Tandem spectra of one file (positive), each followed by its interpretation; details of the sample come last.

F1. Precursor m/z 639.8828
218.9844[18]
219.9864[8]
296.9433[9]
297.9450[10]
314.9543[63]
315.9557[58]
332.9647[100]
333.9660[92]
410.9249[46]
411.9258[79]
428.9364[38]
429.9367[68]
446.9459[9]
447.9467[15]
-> Reads as inorganic or metal-containing ion. (p = 0.65). tR 70 s.

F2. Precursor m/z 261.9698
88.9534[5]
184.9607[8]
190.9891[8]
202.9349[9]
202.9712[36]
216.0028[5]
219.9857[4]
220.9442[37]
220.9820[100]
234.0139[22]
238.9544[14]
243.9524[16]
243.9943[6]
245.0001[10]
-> Reads as inorganic or metal-containing ion. (p = 0.65). tR 72 s.

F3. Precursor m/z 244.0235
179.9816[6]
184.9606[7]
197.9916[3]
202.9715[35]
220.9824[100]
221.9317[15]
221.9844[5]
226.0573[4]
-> Reads as inorganic or metal-containing ion. (p = 0.65). tR 66 s.

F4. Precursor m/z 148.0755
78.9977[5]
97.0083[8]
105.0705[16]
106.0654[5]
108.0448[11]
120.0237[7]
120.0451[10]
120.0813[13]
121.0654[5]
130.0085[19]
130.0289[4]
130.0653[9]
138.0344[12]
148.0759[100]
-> The ion is C9H10NO+. (p = 0.99). tR 47 s.
Annotated peaks: 105.0705 C8H9+ loss of HNCO; 106.0654 C7H8N+ loss of C2H2O; 108.0448 C6H6NO+ loss of C3H4; 120.0451 C7H6NO+ loss of C2H4; 120.0813 C8H10N+ loss of CO; 121.0654 C8H9O+ loss of HCN; 130.0653 C9H8N+ loss of H2O; 148.0759 C9H10NO+ precursor

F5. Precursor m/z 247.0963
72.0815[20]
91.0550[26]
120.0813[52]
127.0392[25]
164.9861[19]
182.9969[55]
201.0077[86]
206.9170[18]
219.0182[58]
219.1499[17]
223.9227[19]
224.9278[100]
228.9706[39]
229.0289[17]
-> Fragments with one fitting formula: 127.0392 C6H7O3+, 91.0550 C7H7+, 72.0815 C4H10N+. Often a marker: 91.0550 (benzyl or tropylium); isomers are possible. tR 49 s.

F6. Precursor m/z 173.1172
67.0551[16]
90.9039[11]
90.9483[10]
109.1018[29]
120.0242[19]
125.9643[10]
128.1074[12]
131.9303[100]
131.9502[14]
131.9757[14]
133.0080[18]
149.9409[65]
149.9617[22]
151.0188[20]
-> Tentative composition C9H17O3+. Much of the strong signal is not assigned to this ion. tR 57 s.

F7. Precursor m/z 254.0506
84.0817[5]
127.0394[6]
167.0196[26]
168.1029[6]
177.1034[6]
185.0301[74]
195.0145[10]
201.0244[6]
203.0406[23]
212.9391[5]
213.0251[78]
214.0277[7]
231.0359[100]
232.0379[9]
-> Fragments with one fitting formula: 84.0817 C5H10N+. tR 66 s.

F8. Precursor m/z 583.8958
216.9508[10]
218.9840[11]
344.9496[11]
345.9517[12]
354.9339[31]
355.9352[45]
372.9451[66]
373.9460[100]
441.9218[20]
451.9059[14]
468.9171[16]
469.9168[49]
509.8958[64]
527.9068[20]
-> Reads as inorganic or metal-containing ion. (p = 0.80). tR 70 s.

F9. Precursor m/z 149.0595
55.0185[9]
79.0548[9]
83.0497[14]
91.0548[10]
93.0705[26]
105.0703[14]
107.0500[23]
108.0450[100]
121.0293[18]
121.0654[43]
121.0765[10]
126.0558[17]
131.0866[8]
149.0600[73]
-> The ion is C9H9O2+. (p = 1.00). tR 55 s.
Annotated peaks: 55.0185 C3H3O+ loss of C6H6O; 79.0548 C6H7+ loss of C3H2O2; 83.0497 C5H7O+ loss of C4H2O; 91.0548 C7H7+ loss of C2H2O2; 93.0705 C7H9+ loss of C2O2; 105.0703 C8H9+ loss of CO2; 107.0500 C7H7O+ loss of C2H2O; 121.0293 C7H5O2+ loss of C2H4; 121.0654 C8H9O+ loss of CO; 149.0600 C9H9O2+ precursor

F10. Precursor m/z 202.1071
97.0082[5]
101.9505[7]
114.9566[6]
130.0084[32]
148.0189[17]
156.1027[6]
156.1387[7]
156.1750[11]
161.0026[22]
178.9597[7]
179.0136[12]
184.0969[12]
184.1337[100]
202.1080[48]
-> The ion is C9H16NO4+. Much of the strong signal is not assigned to this ion. tR 45 s.

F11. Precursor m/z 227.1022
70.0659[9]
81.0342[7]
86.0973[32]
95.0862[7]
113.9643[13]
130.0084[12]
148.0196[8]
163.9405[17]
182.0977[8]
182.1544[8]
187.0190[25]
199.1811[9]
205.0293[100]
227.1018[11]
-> Fragments with one fitting formula: 95.0862 C7H11+, 86.0973 C5H12N+, 81.0342 C5H5O+, 70.0659 C4H8N+. Often a marker: 86.0973 (leucine or isoleucine immonium); isomers are possible. tR 60 s.

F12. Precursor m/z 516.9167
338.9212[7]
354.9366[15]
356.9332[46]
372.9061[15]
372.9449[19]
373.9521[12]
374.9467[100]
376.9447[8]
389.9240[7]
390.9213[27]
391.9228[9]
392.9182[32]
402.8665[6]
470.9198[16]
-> Reads as inorganic or metal-containing ion. (p = 0.65). tR 70 s.

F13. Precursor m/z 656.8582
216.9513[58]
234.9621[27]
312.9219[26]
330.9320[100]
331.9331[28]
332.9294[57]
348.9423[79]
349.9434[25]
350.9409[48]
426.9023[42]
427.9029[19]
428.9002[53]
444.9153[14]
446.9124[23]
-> Reads as inorganic or metal-containing ion. (p = 0.80). tR 71 s.

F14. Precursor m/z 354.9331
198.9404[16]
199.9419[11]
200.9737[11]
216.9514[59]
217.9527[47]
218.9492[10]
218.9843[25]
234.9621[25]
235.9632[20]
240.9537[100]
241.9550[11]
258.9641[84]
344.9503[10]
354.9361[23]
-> Reads as inorganic or metal-containing ion. (p = 0.80). tR 74 s.

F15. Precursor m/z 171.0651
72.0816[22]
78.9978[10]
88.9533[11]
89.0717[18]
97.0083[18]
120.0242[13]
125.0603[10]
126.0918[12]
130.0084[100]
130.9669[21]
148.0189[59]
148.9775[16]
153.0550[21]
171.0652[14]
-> Tentative composition C8H11O4+. Much of the strong signal is not assigned to this ion. tR 59 s.

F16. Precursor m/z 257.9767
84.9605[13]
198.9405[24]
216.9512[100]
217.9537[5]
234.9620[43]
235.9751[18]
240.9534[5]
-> Reads as inorganic or metal-containing ion. (p = 0.80). tR 67 s.

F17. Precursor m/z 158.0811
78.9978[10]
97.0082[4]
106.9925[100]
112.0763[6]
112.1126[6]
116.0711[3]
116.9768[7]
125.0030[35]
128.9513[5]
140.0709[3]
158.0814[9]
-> The ion is C7H12NO3+. Much of the strong signal is not assigned to this ion. tR 55 s.

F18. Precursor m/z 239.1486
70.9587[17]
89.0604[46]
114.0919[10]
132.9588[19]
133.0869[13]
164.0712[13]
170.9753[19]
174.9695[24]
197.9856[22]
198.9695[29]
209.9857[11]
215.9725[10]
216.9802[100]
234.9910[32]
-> Tentative composition C10H23O6+. This spectrum alone may not be enough to confirm it. Much of the strong signal is not assigned to this ion. tR 43 s.

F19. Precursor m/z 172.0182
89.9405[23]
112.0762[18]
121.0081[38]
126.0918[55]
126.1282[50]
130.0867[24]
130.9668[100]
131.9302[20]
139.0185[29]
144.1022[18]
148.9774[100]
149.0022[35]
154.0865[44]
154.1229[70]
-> No confident match or formula. tR 47 s.

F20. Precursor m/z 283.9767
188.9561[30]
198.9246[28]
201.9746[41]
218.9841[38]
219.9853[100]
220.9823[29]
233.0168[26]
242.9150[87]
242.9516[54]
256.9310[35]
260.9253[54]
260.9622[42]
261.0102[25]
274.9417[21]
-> Reads as inorganic or metal-containing ion. (p = 0.80). tR 73 s.

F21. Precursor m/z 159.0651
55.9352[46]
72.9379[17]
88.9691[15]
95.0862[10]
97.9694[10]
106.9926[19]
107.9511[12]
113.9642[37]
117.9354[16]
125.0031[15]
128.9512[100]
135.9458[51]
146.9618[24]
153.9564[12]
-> Tentative composition C7H11O4+. This ion alone may not settle the call. Much of the strong signal is not assigned to this ion. tR 60 s.

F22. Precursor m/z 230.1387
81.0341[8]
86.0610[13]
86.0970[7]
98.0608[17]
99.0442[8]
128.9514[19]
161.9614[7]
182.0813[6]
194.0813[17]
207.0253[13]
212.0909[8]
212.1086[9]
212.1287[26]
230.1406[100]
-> The ion is C11H20NO4+. tR 58 s.

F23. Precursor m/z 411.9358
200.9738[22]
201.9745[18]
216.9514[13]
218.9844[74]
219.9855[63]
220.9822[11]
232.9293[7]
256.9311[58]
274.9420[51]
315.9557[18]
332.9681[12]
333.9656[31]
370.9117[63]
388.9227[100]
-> Reads as inorganic or metal-containing ion. (p = 0.80). tR 73 s.

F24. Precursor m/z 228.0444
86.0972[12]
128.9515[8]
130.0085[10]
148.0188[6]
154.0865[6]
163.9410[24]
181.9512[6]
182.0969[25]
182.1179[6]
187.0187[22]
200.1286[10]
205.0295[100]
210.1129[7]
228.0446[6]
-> Unknown. tR 64 s.

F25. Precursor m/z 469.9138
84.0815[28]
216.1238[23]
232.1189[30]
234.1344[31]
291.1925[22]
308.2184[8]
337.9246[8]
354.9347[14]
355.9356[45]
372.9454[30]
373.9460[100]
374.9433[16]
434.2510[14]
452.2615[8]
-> Fragments with one fitting formula: 84.0815 C5H10N+. Often a marker: 84.0815 (lysine or pipecolate immonium); isomers are possible. tR 69 s.

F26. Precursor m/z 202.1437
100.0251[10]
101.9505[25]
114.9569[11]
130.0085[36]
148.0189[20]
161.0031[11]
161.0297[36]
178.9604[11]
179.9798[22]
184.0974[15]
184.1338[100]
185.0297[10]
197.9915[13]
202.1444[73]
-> The ion is C10H20NO3+. tR 66 s.

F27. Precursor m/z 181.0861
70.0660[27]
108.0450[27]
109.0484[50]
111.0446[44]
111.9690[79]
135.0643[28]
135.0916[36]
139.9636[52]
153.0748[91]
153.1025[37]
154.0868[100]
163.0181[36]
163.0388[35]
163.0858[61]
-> Fragments with one fitting formula: 111.0446 C6H7O2+, 108.0450 C6H6NO+, 70.0660 C4H8N+. Often a marker: 70.0660 (proline immonium); isomers are possible. tR 45 s.

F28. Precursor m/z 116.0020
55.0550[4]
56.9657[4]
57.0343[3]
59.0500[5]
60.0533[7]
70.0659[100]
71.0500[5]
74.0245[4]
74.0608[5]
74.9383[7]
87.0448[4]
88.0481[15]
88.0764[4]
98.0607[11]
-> Not annotated. tR 52 s.

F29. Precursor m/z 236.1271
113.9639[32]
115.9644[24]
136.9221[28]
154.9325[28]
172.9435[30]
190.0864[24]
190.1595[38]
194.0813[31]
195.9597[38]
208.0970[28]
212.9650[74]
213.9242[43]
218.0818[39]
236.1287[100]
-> Losses from the precursor: C2H4 to 208.0970, C3H6 to 194.0813, C2H6O to 190.0864. tR 47 s.

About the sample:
Source given for the study: cereal vinegar sediment (food)
MS platform: Q Exactive HF-X
Run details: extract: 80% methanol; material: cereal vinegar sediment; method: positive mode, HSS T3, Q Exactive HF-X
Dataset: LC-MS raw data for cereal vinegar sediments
